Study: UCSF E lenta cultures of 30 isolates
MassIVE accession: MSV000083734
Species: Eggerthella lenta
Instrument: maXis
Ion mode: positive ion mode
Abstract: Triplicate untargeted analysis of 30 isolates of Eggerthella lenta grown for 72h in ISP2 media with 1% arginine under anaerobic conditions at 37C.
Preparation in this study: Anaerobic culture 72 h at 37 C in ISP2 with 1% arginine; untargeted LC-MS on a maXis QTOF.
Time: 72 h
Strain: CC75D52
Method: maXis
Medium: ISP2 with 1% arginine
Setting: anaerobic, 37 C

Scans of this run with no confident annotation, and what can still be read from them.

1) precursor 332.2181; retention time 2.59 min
284.1318	21
272.1705	22
259.1520	32
249.1603	104 <C14H21N2O2+ loss of CH9NO3>
245.1859	41 <C12H25N2O3+ loss of C3H5NO2>
220.1350	37
219.1353	187 <C9H19N2O4+ loss of C6H11NO>
209.1299	131
202.1263	65
201.1247	546 <C9H17N2O3+ loss of C6H13NO2>
174.1319	99
173.1301	1000
169.0781	21
164.1072	178 <C10H14NO+ loss of C5H16N2O4>
162.0906	21
144.0801	21
132.1032	127
130.0646	23
129.1057	48
128.1072	68 <C7H14NO+>
124.0749	112
120.0809	168 <C8H10N+>
115.0902	20
110.0715	47 <C5H8N3+>
98.0600	41 <C5H8NO+>
96.0799	24
87.1000	26
86.0963	779 <C5H12N+>
86.0599	22
84.0804	59 <C5H10N+>
ID: Ion C15H30N3O5+, likely [M+H]+ of C15H29N3O5; structure open. (p = 0.97)

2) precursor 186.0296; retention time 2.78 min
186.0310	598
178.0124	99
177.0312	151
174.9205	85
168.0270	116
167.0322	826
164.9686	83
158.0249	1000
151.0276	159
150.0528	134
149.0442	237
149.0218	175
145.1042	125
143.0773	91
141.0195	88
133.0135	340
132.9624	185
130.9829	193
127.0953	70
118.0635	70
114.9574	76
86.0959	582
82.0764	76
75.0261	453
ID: Precursor loses HCl to 150.0528. Fragments with one fitting formula: 141.0195 C6H5O4+.

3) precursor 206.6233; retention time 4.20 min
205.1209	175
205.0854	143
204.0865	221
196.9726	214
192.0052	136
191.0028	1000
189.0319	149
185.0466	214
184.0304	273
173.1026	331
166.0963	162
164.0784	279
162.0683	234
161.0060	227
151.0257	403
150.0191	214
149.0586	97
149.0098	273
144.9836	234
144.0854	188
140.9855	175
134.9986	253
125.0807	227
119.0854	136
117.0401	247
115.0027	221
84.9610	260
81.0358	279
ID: Unassigned.

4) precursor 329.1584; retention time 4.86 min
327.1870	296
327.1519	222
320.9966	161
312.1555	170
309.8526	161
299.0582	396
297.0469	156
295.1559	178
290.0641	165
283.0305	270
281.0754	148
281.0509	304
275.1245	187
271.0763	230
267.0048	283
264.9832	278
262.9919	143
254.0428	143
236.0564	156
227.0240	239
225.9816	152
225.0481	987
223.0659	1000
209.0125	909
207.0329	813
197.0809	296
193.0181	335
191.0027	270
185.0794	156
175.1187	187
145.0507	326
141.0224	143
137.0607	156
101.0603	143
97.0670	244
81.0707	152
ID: Fragments with one fitting formula: 137.0607 C8H9O2+, 101.0603 C5H9O2+, 81.0707 C6H9+.

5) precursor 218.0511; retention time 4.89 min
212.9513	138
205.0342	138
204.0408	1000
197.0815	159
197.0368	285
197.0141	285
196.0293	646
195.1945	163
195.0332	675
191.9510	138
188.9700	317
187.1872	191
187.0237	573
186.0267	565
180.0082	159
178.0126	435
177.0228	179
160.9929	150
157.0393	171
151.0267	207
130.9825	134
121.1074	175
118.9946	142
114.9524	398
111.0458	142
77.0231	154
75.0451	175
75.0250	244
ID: Fragments with one fitting formula: 75.0451 C3H7O2+.

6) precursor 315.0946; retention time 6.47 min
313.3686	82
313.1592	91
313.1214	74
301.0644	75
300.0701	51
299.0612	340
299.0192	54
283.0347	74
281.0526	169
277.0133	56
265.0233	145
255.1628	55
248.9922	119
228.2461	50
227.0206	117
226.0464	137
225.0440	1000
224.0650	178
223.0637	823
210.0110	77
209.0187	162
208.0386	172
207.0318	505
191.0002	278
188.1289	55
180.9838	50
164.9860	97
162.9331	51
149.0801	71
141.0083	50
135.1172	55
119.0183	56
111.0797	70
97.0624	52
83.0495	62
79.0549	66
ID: Fragments with one fitting formula: 135.1172 C10H15+, 79.0549 C6H7+.

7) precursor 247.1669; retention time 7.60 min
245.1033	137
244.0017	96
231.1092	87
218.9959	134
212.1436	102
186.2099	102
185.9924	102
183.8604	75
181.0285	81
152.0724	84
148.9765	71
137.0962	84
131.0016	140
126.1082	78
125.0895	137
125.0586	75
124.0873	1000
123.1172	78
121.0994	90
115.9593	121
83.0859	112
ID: Possibly a dimer of the ion at 124.0873. Fragments with one fitting formula: 123.1172 C9H15+, 83.0859 C6H11+.
